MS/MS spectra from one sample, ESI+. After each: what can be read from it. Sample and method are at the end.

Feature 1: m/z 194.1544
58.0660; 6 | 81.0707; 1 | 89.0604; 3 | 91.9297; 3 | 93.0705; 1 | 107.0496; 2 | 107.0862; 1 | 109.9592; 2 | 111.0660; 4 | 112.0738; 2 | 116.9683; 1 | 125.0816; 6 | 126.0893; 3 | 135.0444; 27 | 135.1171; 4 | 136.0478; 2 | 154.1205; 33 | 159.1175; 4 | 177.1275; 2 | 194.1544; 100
The ion is C12H20NO+. This scan alone may not settle the call. Retention 405 s.

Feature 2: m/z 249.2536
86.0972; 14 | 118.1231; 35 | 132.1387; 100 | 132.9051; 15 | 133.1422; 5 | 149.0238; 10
Fragments with one fitting formula: 132.1387 C7H18NO+, 118.1231 C6H16NO+. No confident formula. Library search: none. Retention 406 s.

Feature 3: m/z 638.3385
57.0709; 25 = C4H9+ | 69.0356; 4 | 83.0501; 2 | 91.9309; 6 | 141.0701; 5 = C11H9+ | 143.0860; 2 | 147.1165; 8 = C11H15+ | 159.0811; 8 = C11H11O+ | 175.0158; 6 = C6H8O4P+ | 213.1645; 5 = C16H21+ | 215.1435; 10 = C15H19O+ | 223.0522; 82 | 224.0562; 5 | 241.0621; 14 = C11H14O4P+ | 241.1954; 2 | 271.2064; 15 = C19H27O+ | 279.1150; 31 | 297.1260; 6 | 335.1781; 13 | 397.0593; 7 = C17H19O7P2+ | 453.1243; 30 = C21H27O7P2+ | 454.1285; 4 | 509.1871; 50 = C25H35O7P2+ | 510.1903; 9 | 565.2498; 22 = C29H43O7P2+ (C4H11N lost) | 566.2515; 6 | 621.3116; 100 = C33H51O7P2+ (NH3 lost) | 622.3147; 28
Tentatively CC(C)(C)c1ccc(OP2OCC3(CO2)COP(=O)(Oc2ccc(C(C)(C)C)cc2C(C)(C)C)OC3)c(C(C)(C)C)c1 (C33H50O7P2, [M+NH4]+). (p = 0.55). Retention 407 s.
Chance of each structure for C33H50O7P2 [M+NH4]+: 0.55 CC(C)(C)c1ccc(OP2OCC3(CO2)COP(=O)(Oc2ccc(C(C)(C)C)cc2C(C)(C)C)OC3)c(C(C)(C)C)c1; 0.45 something else

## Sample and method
Sample origin: Homo sapiens
Mass spectrometer: Q-Exactive
Study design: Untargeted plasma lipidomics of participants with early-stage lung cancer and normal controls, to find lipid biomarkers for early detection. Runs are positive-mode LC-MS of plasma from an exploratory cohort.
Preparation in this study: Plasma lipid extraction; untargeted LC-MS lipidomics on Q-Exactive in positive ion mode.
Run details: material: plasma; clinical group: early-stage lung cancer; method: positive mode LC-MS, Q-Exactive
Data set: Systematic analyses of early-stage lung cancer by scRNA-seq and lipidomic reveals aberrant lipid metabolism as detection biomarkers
